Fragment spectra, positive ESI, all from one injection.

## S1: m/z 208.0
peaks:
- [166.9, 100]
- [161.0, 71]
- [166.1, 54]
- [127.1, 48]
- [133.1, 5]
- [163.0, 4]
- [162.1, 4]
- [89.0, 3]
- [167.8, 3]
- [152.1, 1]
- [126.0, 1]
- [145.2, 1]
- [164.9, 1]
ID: Reads as inorganic or metal-containing ion. This scan alone may not settle the call. RT = 709 s

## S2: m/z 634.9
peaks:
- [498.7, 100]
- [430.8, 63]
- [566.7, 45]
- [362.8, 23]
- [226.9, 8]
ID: Reads as inorganic or metal-containing ion. RT = 84 s

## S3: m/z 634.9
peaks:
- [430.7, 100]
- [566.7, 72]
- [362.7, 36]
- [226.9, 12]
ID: Reads as inorganic or metal-containing ion. RT = 85 s

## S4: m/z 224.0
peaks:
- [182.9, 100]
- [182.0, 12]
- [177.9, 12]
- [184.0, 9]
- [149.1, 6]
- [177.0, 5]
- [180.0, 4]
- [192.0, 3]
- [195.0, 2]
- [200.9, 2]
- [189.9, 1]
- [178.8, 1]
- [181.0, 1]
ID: Reads as inorganic or metal-containing ion. RT = 173 s

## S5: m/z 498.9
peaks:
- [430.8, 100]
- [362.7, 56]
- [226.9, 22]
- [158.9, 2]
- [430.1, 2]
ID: Reads as inorganic or metal-containing ion. RT = 89 s

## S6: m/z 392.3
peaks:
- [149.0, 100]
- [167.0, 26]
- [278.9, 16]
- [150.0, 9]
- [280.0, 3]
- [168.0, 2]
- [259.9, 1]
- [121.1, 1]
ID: Reads as siloxane background ion. This scan alone may not settle the call. RT = 121 s

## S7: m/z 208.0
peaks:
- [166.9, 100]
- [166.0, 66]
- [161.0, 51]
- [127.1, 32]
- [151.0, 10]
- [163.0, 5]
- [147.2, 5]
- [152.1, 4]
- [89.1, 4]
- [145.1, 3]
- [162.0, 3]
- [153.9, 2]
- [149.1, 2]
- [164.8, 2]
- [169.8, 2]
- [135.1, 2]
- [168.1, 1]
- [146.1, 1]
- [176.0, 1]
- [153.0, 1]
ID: Reads as inorganic or metal-containing ion. This scan alone may not settle the call. RT = 776 s

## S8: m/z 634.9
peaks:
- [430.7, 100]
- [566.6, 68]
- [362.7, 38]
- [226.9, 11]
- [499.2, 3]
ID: Reads as inorganic or metal-containing ion. RT = 89 s

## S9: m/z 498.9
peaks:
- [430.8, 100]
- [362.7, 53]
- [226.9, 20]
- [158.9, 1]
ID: Reads as inorganic or metal-containing ion. RT = 82 s

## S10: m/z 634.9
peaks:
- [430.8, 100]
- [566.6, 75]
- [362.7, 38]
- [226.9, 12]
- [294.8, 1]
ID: Reads as inorganic or metal-containing ion. RT = 83 s

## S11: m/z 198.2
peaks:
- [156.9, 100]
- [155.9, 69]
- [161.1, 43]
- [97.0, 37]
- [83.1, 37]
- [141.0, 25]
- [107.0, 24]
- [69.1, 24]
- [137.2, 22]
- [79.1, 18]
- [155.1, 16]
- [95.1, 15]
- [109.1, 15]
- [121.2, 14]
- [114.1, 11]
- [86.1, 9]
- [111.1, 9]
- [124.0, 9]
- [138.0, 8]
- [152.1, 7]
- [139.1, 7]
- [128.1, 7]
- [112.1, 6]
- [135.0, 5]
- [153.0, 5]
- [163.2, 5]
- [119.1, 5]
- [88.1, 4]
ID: Best ion formula, uncertain: C12H24NO+. RT = 148 s

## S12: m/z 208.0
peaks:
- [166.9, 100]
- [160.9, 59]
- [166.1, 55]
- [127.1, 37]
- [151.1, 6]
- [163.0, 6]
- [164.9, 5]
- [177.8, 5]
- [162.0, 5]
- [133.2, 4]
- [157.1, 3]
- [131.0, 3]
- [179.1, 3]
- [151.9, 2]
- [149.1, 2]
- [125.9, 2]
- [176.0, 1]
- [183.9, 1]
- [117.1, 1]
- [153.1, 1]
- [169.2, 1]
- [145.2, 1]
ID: Reads as inorganic or metal-containing ion. This scan alone may not settle the call. RT = 765 s

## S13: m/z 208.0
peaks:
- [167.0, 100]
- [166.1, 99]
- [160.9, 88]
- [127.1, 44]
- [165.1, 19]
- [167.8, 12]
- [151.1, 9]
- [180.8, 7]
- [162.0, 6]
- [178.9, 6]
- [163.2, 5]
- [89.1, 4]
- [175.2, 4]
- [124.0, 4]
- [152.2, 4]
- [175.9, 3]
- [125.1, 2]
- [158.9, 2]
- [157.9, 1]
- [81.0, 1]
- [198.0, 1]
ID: Reads as inorganic or metal-containing ion. This scan alone may not settle the call. RT = 770 s

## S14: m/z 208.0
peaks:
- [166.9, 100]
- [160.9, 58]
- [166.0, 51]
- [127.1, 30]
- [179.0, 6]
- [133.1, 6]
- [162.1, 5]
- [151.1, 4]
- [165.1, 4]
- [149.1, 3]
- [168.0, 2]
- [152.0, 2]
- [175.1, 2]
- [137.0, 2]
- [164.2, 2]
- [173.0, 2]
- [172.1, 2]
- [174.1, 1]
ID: Reads as inorganic or metal-containing ion. This scan alone may not settle the call. RT = 774 s

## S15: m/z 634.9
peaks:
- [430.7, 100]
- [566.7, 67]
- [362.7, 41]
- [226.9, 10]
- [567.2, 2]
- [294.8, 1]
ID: Reads as inorganic or metal-containing ion. RT = 88 s

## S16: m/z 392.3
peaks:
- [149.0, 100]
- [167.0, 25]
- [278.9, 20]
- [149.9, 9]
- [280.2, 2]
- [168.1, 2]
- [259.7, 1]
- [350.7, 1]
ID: Reads as siloxane background ion. This scan alone may not settle the call. RT = 132 s

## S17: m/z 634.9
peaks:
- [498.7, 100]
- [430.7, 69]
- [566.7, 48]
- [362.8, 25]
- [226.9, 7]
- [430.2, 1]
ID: Reads as inorganic or metal-containing ion. RT = 87 s

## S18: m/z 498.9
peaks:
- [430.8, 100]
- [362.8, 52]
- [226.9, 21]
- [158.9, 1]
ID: Reads as inorganic or metal-containing ion. RT = 81 s

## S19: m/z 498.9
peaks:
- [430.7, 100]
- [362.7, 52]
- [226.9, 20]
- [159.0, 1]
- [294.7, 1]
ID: Reads as inorganic or metal-containing ion. RT = 80 s

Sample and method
Source: Thalassiosira pseudonana
Acquired on: Thermo Scientific LTQ FT Ultra
Run details: extract: 90:10 water:acetonitrile; method: reverse phase LC, LTQ FT Ultra, ESI positive
Dataset: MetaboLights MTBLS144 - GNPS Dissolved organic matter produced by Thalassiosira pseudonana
